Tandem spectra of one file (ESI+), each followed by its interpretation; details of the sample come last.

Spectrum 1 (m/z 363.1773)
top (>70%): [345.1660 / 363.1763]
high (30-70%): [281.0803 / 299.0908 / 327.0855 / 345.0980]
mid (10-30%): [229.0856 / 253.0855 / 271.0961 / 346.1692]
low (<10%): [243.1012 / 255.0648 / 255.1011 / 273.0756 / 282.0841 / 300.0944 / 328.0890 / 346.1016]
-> Tentative composition C18H28NaO6+. It comes off at 4.2 min.

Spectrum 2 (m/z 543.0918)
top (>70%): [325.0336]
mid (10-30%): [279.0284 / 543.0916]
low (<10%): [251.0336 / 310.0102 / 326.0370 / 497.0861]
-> No annotation. It comes off at 4.2 min.

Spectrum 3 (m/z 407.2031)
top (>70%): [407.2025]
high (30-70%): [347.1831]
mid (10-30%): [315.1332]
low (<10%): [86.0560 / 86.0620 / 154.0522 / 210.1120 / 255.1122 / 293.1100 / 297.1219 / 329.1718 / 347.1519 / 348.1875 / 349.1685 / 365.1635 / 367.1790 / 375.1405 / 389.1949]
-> The ion is C20H32NaO7+. It comes off at 4.2 min.

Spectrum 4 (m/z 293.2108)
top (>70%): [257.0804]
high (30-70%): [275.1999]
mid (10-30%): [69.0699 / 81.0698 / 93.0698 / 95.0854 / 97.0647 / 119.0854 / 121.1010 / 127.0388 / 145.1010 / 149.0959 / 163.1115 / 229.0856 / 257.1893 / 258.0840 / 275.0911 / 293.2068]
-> The ion is C18H29O3+. It comes off at 4.2 min.
Peak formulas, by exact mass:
- 69.0699 = C5H9+
- 81.0698 = C6H9+
- 93.0698 = C7H9+
- 95.0854 = C7H11+
- 97.0647 = C6H9O+
- 119.0854 = C9H11+
- 127.0388 = C6H7O3+
- 145.1010 = C11H13+
- 149.0959 = C10H13O+
- 163.1115 = C11H15O+
- 257.1893 = C18H25O+ (2 H2O lost)
- 275.1999 = C18H27O2+ (H2O lost)

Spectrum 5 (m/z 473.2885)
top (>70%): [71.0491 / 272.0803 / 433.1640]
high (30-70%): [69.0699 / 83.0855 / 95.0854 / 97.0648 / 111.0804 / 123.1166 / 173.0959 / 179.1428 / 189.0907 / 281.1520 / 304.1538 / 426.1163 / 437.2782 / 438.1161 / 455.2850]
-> By mass alone: 123.1166 C9H15+, 111.0804 C7H11O+, 97.0648 C6H9O+, 95.0854 C7H11+, 83.0855 C6H11+, 71.0491 C4H7O+, 69.0699 C5H9+. It comes off at 4.2 min.

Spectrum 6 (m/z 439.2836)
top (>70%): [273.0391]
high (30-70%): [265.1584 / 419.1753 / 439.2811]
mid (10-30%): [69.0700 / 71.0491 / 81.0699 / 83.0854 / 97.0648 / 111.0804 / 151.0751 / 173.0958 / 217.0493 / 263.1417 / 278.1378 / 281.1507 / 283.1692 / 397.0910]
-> Tentative composition C28H39O4+. It comes off at 4.2 min.
Peak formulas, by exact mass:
- 69.0700 = C5H9+
- 71.0491 = C4H7O+
- 81.0699 = C6H9+
- 83.0854 = C6H11+
- 97.0648 = C6H9O+
- 111.0804 = C7H11O+
- 151.0751 = C9H11O2+
- 173.0958 = C12H13O+
- 217.0493 = C12H9O4+
- 265.1584 = C19H21O+
- 283.1692 = C19H23O2+
- 439.2811 = C28H39O4+ precursor

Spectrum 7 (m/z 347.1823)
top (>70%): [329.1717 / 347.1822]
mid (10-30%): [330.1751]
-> Likely formula C18H28O5 ([M+Na]+, ion C18H28NaO5+). It comes off at 4.2 min.
Peak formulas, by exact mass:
- 329.1717 = C18H26NaO4+ (H2O lost)
- 347.1822 = C18H28NaO5+ precursor
Chance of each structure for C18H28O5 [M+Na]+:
- Hymeglusin, CC(=CC(=O)O)C=C(C)CC(C)CCCCC1OC(=O)C1CO: 24%
- CCC1C(=O)CC(O)C1C=CC(O)CC=CCCCCC(=O)O: 7%
- CCC(O)C=CC1C(O)CC(=O)C1CC=CCCCCC(=O)O: 4%
- CCC=CCC1C(O)CC(=O)C1C=CC(O)CCCCC(=O)O: 4%
- none of these: 61%

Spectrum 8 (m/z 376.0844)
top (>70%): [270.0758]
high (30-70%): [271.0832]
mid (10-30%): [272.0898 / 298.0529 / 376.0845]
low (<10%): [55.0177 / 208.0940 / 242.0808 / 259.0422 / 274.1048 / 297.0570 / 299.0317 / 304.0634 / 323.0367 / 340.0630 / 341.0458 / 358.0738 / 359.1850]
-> Likely formula C18H17NO6S ([M+H]+, ion C18H18NO6S+). It comes off at 4.3 min.
Peak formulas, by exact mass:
- 55.0177 = C3H3O+
- 242.0808 = C14H12NO3+
- 270.0758 = C15H12NO4+
- 271.0832 = C15H13NO4+•
- 297.0570 = C17H13O3S+ (CH5NO3 lost)
- 298.0529 = C16H12NO3S+ (C2H6O3 lost)
- 304.0634 = C15H14NO4S+ (C3H4O2 lost)
- 340.0630 = C18H14NO4S+ (2 H2O lost)
- 358.0738 = C18H16NO5S+ (H2O lost)
- 376.0845 = C18H18NO6S+ precursor

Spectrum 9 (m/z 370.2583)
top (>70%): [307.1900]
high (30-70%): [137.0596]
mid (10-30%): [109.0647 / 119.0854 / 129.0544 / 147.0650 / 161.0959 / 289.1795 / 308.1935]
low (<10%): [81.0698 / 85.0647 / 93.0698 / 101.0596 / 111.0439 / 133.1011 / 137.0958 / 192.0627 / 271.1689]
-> Likely formula C20H32O5 ([M+NH4]+, ion C20H36NO5+). It comes off at 4.3 min.
Peak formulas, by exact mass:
- 81.0698 = C6H9+
- 85.0647 = C5H9O+
- 93.0698 = C7H9+
- 101.0596 = C5H9O2+
- 109.0647 = C7H9O+
- 111.0439 = C6H7O2+
- 119.0854 = C9H11+
- 129.0544 = C6H9O3+
- 133.1011 = C10H13+
- 137.0596 = C8H9O2+
- 137.0958 = C9H13O+
- 147.0650 = C6H11O4+
- 161.0959 = C11H13O+
- 271.1689 = C18H23O2+ (C2H13NO3 lost)
- 289.1795 = C18H25O3+ (C2H11NO2 lost)
- 307.1900 = C18H27O4+ (C2H9NO lost)

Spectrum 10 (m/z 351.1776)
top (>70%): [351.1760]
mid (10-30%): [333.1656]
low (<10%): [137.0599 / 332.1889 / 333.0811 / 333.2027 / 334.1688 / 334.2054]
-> Tentative composition C17H28NaO6+. It comes off at 4.3 min.

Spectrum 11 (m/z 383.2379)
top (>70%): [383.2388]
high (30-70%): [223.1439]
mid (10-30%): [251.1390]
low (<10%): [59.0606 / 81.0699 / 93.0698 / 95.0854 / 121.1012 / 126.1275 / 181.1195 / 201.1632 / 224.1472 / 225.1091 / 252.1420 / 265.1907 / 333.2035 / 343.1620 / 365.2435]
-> By mass alone: 126.1275 C8H16N+, 95.0854 C7H11+, 93.0698 C7H9+, 81.0699 C6H9+, 59.0606 C2H7N2+. It comes off at 4.3 min.

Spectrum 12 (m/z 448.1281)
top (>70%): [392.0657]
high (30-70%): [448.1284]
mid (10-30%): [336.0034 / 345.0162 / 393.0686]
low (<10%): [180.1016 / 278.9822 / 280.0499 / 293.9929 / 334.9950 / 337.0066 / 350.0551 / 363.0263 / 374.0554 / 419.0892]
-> Reads as metal adduct ion. It comes off at 4.3 min.

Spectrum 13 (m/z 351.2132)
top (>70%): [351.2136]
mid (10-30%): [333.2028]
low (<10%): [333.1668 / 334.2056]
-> Likely formula C18H32O5 ([M+Na]+, ion C18H32NaO5+). This scan alone may not settle the call. It comes off at 4.3 min.
Peak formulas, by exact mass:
- 333.2028 = C18H30NaO4+ (H2O lost)
- 351.2136 = C18H32NaO5+ precursor

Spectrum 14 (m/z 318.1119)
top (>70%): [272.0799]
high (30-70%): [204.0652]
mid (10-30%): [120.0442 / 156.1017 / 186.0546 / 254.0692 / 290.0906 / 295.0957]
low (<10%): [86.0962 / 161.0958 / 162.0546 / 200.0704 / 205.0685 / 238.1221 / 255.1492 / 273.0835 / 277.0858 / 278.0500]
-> Reads as metal adduct ion. It comes off at 4.3 min.

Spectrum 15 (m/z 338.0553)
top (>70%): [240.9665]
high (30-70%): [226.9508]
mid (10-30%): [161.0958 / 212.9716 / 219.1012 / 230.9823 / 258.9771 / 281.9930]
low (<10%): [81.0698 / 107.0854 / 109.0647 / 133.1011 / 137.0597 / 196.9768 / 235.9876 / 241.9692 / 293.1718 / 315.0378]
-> Reads as inorganic or metal-containing ion. It comes off at 4.3 min.

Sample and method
Source: Alternaria
MS platform: Q Exactive
This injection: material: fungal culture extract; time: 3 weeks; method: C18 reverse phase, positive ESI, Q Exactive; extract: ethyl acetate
Dataset: Chemical and Genetic Fungal Diversity
MassIVE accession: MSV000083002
